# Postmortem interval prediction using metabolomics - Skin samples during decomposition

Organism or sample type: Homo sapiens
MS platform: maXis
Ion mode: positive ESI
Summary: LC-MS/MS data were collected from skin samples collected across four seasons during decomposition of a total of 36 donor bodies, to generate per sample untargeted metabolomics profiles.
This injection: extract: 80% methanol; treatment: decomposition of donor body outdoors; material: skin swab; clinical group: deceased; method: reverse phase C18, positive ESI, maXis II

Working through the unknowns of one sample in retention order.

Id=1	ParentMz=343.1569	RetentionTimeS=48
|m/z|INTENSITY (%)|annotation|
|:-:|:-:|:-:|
|105.035|11.1|C7H5O+|
|106.038|3.9||
|163.076|100.0|C10H11O2+|
|164.078|12.7||
|207.066|2.9||
|227.010|4.0||
|231.051|2.8||
|291.013|2.3||
|313.218|5.3||
|331.216|2.7||
[M+H]+ of C20H22O5; probably Di(propylene glycol) dibenzoate, CC(COCC(C)OC(=O)c1ccccc1)OC(=O)c1ccccc1 or a near isomer. Likely class: Benzene and substituted derivatives. This scan alone may not settle the call. Estimated probability 0.78.
Structure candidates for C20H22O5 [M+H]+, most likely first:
- 35% Di(propylene glycol) dibenzoate, CC(COCC(C)OC(=O)c1ccccc1)OC(=O)c1ccccc1
- 8% 2-(2-benzoyloxypropoxy)propyl benzoate, CC(COC(=O)c1ccccc1)OCC(C)OC(=O)c1ccccc1
- 7% 3-(3-benzoyloxypropoxy)propyl benzoate, O=C(OCCCOCCCOC(=O)c1ccccc1)c1ccccc1
- 6% 2-(1-benzoyloxypropan-2-yloxy)propyl benzoate, CC(COC(=O)c1ccccc1)OC(C)COC(=O)c1ccccc1
- 44% none of these

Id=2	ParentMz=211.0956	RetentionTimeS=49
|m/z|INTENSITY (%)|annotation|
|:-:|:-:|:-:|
|105.034|36.2|C7H5O+ benzoyl|
|148.902|4.2||
|149.038|14.5||
|149.060|100.0|C9H9O2+ (loss of C2H6O2)|
|150.041|4.1||
|150.066|31.5||
|151.066|5.6||
|153.062|5.8||
|167.062|6.2||
|201.024|3.9||
[M+H]+ of C11H14O4, probably 2-(2-Hydroxyethoxy)ethyl benzoate, O=C(OCCOCCO)c1ccccc1. Likely class: Benzene and substituted derivatives. Estimated probability 0.74.
Structure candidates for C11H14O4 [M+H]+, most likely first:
- 74% 2-(2-Hydroxyethoxy)ethyl benzoate, O=C(OCCOCCO)c1ccccc1
- 26% none of these

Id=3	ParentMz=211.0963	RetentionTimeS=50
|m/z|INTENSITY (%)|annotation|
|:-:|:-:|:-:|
|105.035|39.3|C7H5O+ benzoyl|
|106.039|4.8||
|123.044|4.3|C7H7O2+ (loss of C4H8O2)|
|149.059|100.0|C9H9O2+ (loss of C2H6O2)|
|150.068|6.8||
|165.091|4.7|C10H13O2+ (loss of CH2O2)|
|193.051|4.6||
|193.121|4.6||
|195.107|5.0||
|211.096|23.5|precursor|
[M+H]+ of C11H14O4, probably 2-(2-Hydroxyethoxy)ethyl benzoate, O=C(OCCOCCO)c1ccccc1. Likely class: Benzene and substituted derivatives. Estimated probability 0.73.
Structure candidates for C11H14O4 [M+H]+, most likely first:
- 73% 2-(2-Hydroxyethoxy)ethyl benzoate, O=C(OCCOCCO)c1ccccc1
- 27% none of these

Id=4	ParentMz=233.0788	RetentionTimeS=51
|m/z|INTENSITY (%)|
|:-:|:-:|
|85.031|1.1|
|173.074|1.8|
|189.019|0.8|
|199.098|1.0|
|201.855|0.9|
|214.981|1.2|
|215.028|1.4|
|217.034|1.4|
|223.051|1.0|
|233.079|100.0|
The ion is C11H14NaO4+. Another ion of the same compound would help confirm this.

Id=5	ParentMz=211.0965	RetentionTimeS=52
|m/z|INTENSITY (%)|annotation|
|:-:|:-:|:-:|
|105.011|5.4||
|105.034|40.4|C7H5O+ benzoyl|
|106.033|5.4||
|107.078|4.3||
|149.059|100.0|C9H9O2+ (loss of C2H6O2)|
|150.068|5.8||
|192.065|4.9||
|195.124|5.8||
|205.016|4.3||
|211.100|14.1||
[M+H]+ of C11H14O4, probably 2-(2-Hydroxyethoxy)ethyl benzoate, O=C(OCCOCCO)c1ccccc1. Likely class: Benzene and substituted derivatives. This scan alone may not settle the call. Estimated probability 0.77.
Structure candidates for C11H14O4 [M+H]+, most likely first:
- 77% 2-(2-Hydroxyethoxy)ethyl benzoate, O=C(OCCOCCO)c1ccccc1
- 23% none of these

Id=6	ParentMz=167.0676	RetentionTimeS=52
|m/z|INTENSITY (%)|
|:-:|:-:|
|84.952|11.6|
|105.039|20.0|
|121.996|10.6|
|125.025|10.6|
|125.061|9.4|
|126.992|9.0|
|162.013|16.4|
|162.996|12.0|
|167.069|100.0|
Tentative composition C5H7N6O+. This scan alone may not settle the call.

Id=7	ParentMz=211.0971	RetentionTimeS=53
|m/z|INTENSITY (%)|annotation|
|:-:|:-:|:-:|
|97.099|3.8||
|105.000|5.0||
|105.035|62.5|C7H5O+ benzoyl|
|106.035|4.5||
|149.061|100.0|C9H9O2+ (loss of C2H6O2)|
|150.059|9.8||
|175.077|3.9||
|183.038|4.6||
|195.122|5.7||
|211.097|18.8|precursor|
[M+H]+ of C11H14O4, probably 2-(2-Hydroxyethoxy)ethyl benzoate, O=C(OCCOCCO)c1ccccc1. Likely class: Benzene and substituted derivatives. This scan alone may not settle the call. Estimated probability 0.77.
Structure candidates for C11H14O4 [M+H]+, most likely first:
- 77% 2-(2-Hydroxyethoxy)ethyl benzoate, O=C(OCCOCCO)c1ccccc1
- 23% none of these

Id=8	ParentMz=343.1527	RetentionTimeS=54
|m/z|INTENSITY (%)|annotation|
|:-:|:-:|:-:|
|105.033|16.3|C7H5O+ benzoyl|
|132.097|2.9||
|157.075|5.3||
|163.005|3.3||
|163.075|100.0|C10H11O2+|
|164.053|2.0||
|164.077|13.5||
|199.059|3.2||
|283.033|2.4||
[M+H]+ of C20H22O5, probably Di(propylene glycol) dibenzoate, CC(COCC(C)OC(=O)c1ccccc1)OC(=O)c1ccccc1. This scan alone may not settle the call. Estimated probability 0.79.
Structure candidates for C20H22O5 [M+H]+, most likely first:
- 79% Di(propylene glycol) dibenzoate, CC(COCC(C)OC(=O)c1ccccc1)OC(=O)c1ccccc1
- 4% 2-(2-benzoyloxypropoxy)propyl benzoate, CC(COC(=O)c1ccccc1)OCC(C)OC(=O)c1ccccc1
- 17% none of these

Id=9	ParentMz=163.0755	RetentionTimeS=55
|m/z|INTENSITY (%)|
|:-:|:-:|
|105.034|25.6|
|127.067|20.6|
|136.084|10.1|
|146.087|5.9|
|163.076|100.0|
Tentative composition C10H11O2+.

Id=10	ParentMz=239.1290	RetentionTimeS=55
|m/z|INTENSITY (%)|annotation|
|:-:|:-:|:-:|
|86.105|5.4||
|105.023|13.3||
|109.095|6.7||
|117.093|9.4||
|123.045|7.0|C7H7O2+|
|129.061|4.2||
|163.076|100.0|C10H11O2+ (loss of C3H8O2)|
|220.096|6.9||
|221.045|7.2||
|234.067|5.8||
Ion C13H19O4+, likely [M+H]+ of C13H18O4; structure open. Likely class: Benzene and substituted derivatives. This scan alone may not settle the call. Estimated probability 0.93.
Structure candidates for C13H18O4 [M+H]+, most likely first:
- 30% 1-(2-hydroxypropoxy)propan-2-yl benzoate, CC(O)COCC(C)OC(=O)c1ccccc1
- 11% 3-(3-hydroxypropoxy)propyl benzoate, O=C(OCCCOCCCO)c1ccccc1
- 5% 2-(2-hydroxypropoxy)propyl benzoate, CC(O)COC(C)COC(=O)c1ccccc1
- 5% 1-(1-hydroxypropan-2-yloxy)propan-2-yl benzoate, CC(CO)OCC(C)OC(=O)c1ccccc1
- 3% 2-(1-hydroxypropan-2-yloxy)propyl benzoate, CC(CO)OC(C)COC(=O)c1ccccc1
- 46% none of these

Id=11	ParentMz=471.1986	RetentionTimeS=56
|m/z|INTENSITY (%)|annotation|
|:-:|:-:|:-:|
|233.037|5.0||
|233.084|7.7||
|255.127|4.3||
|259.121|4.1||
|261.114|24.5|C15H17O4+|
|262.124|5.5||
|335.233|4.1||
|337.104|100.0|C18H18NaO5+|
|338.099|15.2||
|396.908|5.1||
Tentative composition C24H32NaO8+. Estimated probability 0.62.

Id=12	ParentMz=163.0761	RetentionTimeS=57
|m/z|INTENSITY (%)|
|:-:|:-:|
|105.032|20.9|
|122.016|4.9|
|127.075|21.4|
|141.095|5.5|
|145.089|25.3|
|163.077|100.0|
The ion is C10H11O2+. This scan alone may not settle the call.

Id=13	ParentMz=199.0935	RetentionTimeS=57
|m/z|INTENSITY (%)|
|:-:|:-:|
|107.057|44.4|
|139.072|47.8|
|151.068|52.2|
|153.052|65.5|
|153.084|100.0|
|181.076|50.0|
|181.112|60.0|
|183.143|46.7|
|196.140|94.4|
Tentative composition C10H15O4+. This scan alone may not settle the call.

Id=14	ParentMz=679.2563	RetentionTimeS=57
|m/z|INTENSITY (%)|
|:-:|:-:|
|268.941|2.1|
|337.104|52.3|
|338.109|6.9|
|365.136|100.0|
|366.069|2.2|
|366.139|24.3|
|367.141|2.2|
Formula candidates: C33H43O15+ 0.36.

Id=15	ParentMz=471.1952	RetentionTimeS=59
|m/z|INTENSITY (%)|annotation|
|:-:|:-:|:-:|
|233.077|26.9|C11H14NaO4+|
|234.079|12.9||
|253.105|7.4||
|259.098|8.3|C15H15O4+|
|261.104|42.9||
|262.124|9.2||
|337.044|14.8||
|337.103|100.0|C18H18NaO5+|
|338.097|19.1||
|414.192|10.4||
Ion C24H32NaO8+, likely [M+Na]+ of C24H32O8; structure open. This scan alone may not settle the call. Estimated probability 0.75.

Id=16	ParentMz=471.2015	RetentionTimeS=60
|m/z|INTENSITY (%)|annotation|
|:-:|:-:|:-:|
|157.084|6.9|C6H14NaO3+|
|197.044|7.1||
|199.095|6.7||
|232.104|6.9||
|233.072|22.4||
|261.115|37.2|C15H17O4+|
|321.808|6.7||
|337.104|100.0|C18H18NaO5+|
|338.104|26.7||
|339.110|7.4||
Ion C24H32NaO8+, likely [M+Na]+ of C24H32O8; structure open. This scan alone may not settle the call. Estimated probability 0.72.

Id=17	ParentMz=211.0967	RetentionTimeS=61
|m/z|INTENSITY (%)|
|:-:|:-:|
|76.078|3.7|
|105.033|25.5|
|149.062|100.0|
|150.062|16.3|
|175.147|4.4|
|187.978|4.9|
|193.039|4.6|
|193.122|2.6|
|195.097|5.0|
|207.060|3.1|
The ion is C11H15O4+. This scan alone may not settle the call. Some main peaks are unassigned, so the spectrum may be mixed.

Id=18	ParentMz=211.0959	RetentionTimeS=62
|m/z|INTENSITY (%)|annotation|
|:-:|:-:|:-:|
|95.082|3.0||
|97.065|2.8||
|105.032|33.3||
|106.038|2.5||
|135.076|2.4||
|149.024|7.1|C8H5O3+ (loss of C3H10O)|
|149.061|100.0|C9H9O2+ (loss of C2H6O2)|
|150.061|6.0||
|169.211|3.7||
|211.093|12.6||
[M+H]+ of C11H14O4, probably 2-(2-Hydroxyethoxy)ethyl benzoate, O=C(OCCOCCO)c1ccccc1. This scan alone may not settle the call. Estimated probability 0.74.
Structure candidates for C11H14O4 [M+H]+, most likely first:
- 74% 2-(2-Hydroxyethoxy)ethyl benzoate, O=C(OCCOCCO)c1ccccc1
- 26% none of these

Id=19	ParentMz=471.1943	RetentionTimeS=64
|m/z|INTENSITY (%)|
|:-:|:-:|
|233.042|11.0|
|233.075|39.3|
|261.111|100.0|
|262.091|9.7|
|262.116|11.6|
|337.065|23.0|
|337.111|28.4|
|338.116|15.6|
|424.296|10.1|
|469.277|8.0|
Ion C24H32NaO8+, likely [M+Na]+ of C24H32O8; structure open. This scan alone may not settle the call. Estimated probability 0.75.

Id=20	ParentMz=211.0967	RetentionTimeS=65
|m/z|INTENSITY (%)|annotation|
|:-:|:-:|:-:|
|105.033|34.4|C7H5O+ benzoyl|
|109.103|5.1||
|113.024|5.3|C5H5O3+ (loss of C6H10O)|
|125.060|4.4|C7H9O2+ (loss of C4H6O2)|
|149.007|4.4||
|149.060|100.0|C9H9O2+ (loss of C2H6O2)|
|150.049|4.7||
|167.075|4.4||
|205.026|4.9||
|211.097|13.9|precursor|
[M+H]+ of C11H14O4, probably 2-(2-Hydroxyethoxy)ethyl benzoate, O=C(OCCOCCO)c1ccccc1. Likely class: Benzene and substituted derivatives. This scan alone may not settle the call. Estimated probability 0.76.
Structure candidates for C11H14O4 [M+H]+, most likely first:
- 76% 2-(2-Hydroxyethoxy)ethyl benzoate, O=C(OCCOCCO)c1ccccc1
- 24% none of these

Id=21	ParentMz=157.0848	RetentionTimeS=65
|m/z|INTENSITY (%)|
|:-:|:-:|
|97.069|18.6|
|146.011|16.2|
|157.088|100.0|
Tentative composition C8H13O3+. This scan alone may not settle the call.

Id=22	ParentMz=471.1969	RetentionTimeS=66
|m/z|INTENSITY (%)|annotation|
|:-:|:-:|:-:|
|157.085|9.8||
|233.075|20.2||
|261.110|100.0||
|262.088|14.0||
|266.000|12.7||
|337.074|33.1||
|337.103|47.7|C18H18NaO5+|
|338.111|20.4||
|339.092|10.0||
|420.097|10.8||
Ion C24H32NaO8+, likely [M+Na]+ of C24H32O8; structure open. This scan alone may not settle the call. Estimated probability 0.77.

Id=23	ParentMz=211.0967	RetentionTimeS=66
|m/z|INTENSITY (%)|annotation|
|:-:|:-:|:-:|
|105.033|34.4|C7H5O+ benzoyl|
|125.057|6.6||
|149.059|100.0|C9H9O2+ (loss of C2H6O2)|
|149.097|5.0|C10H13O+ (loss of CH2O3)|
|150.065|19.0||
|153.096|5.8||
|181.042|5.9||
|202.042|4.4||
|205.962|4.7||
|209.078|4.7||
[M+H]+ of C11H14O4, probably 2-(2-Hydroxyethoxy)ethyl benzoate, O=C(OCCOCCO)c1ccccc1. Likely class: Benzene and substituted derivatives. This scan alone may not settle the call. Estimated probability 0.76.
Structure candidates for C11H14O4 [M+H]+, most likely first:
- 76% 2-(2-Hydroxyethoxy)ethyl benzoate, O=C(OCCOCCO)c1ccccc1
- 24% none of these

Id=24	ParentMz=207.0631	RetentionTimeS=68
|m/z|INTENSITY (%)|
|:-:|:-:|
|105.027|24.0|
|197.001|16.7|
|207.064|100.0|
Tentative composition C9H12NaO4+. This scan alone may not settle the call.

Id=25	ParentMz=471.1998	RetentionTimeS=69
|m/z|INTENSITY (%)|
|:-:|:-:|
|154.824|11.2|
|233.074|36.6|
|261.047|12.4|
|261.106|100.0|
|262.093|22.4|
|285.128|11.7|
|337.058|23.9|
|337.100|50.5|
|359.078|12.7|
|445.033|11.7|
Tentative composition C24H32NaO8+. This scan alone may not settle the call. Some main peaks are unassigned, so the spectrum may be mixed.

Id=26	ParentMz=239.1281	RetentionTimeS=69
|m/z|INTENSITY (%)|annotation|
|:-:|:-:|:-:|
|95.067|9.0||
|95.084|9.8||
|105.029|21.1||
|109.102|8.8|C8H13+|
|111.114|8.5||
|163.075|100.0|C10H11O2+ (loss of C3H8O2)|
|164.074|10.7||
|190.050|6.3||
|223.103|11.7||
|234.005|7.5||
Ion C13H19O4+, likely [M+H]+ of C13H18O4; structure open. This scan alone may not settle the call. Estimated probability 0.92.
Structure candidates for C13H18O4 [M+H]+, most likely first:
- 30% 1-(2-hydroxypropoxy)propan-2-yl benzoate, CC(O)COCC(C)OC(=O)c1ccccc1
- 11% 3-(3-hydroxypropoxy)propyl benzoate, O=C(OCCCOCCCO)c1ccccc1
- 5% 2-(2-hydroxypropoxy)propyl benzoate, CC(O)COC(C)COC(=O)c1ccccc1
- 5% 1-(1-hydroxypropan-2-yloxy)propan-2-yl benzoate, CC(CO)OCC(C)OC(=O)c1ccccc1
- 3% 2-(1-hydroxypropan-2-yloxy)propyl benzoate, CC(CO)OC(C)COC(=O)c1ccccc1
- 46% none of these

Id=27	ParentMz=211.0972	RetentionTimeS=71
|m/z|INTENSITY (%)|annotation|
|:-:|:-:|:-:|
|105.034|50.3|C7H5O+ benzoyl|
|132.955|4.5||
|149.007|6.2||
|149.061|100.0|C9H9O2+ (loss of C2H6O2)|
|150.025|4.7||
|150.066|12.7||
|175.152|4.3||
|195.174|7.4||
|203.061|4.3||
|211.094|19.7||
[M+H]+ of C11H14O4, probably 2-(2-Hydroxyethoxy)ethyl benzoate, O=C(OCCOCCO)c1ccccc1. Likely class: Benzene and substituted derivatives. This scan alone may not settle the call. Estimated probability 0.76.
Structure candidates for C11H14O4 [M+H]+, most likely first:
- 76% 2-(2-Hydroxyethoxy)ethyl benzoate, O=C(OCCOCCO)c1ccccc1
- 24% none of these

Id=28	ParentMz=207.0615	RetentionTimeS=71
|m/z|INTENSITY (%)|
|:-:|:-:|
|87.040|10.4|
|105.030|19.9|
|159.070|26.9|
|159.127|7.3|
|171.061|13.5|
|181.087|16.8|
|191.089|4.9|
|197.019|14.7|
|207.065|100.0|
Tentative composition C9H12NaO4+. This scan alone may not settle the call.

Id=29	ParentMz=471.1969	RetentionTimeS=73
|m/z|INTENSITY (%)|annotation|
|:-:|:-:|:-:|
|157.085|7.7|C8H13O3+|
|233.047|8.0|C12H9O5+|
|233.073|31.4||
|241.075|7.2||
|261.047|9.5||
|261.065|11.4||
|261.111|100.0||
|262.057|7.0||
|337.111|24.0||
|338.102|10.8||
Ion C24H32NaO8+, likely [M+Na]+ of C24H32O8; structure open. This scan alone may not settle the call. Estimated probability 0.77.

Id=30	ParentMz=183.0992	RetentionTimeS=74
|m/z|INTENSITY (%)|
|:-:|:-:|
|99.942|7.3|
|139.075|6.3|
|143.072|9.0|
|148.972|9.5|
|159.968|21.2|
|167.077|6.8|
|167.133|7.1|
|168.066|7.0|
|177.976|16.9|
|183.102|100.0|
Tentative composition C10H15O3+. This scan alone may not settle the call.

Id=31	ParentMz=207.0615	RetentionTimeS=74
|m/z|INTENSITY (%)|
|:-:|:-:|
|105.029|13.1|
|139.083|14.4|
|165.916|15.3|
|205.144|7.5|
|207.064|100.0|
Tentative composition C9H12NaO4+. This scan alone may not settle the call.

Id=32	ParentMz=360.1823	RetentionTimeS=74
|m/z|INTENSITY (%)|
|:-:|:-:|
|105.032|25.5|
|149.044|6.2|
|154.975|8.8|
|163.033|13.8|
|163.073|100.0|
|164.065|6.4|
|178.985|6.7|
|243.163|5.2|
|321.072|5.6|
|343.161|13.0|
The ion is C20H26NO5+. This scan alone may not settle the call. Some main peaks are unassigned, so the spectrum may be mixed.

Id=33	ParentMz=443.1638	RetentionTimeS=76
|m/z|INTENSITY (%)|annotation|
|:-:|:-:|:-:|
|149.035|7.7||
|207.044|8.4||
|233.018|14.1||
|233.080|100.0||
|234.069|16.7||
|235.093|7.8|C11H16NaO4+|
|251.001|7.7||
|261.112|32.8||
|282.083|8.1||
|348.128|8.3||
The ion is C22H28NaO8+. This scan alone may not settle the call. Estimated probability 0.95.

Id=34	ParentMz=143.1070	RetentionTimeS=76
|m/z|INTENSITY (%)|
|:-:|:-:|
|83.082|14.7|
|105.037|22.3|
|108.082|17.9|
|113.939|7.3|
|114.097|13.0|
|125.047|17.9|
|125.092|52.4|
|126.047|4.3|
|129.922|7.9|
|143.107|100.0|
Tentative composition C8H15O2+. Some main peaks are unassigned, so the spectrum may be mixed.
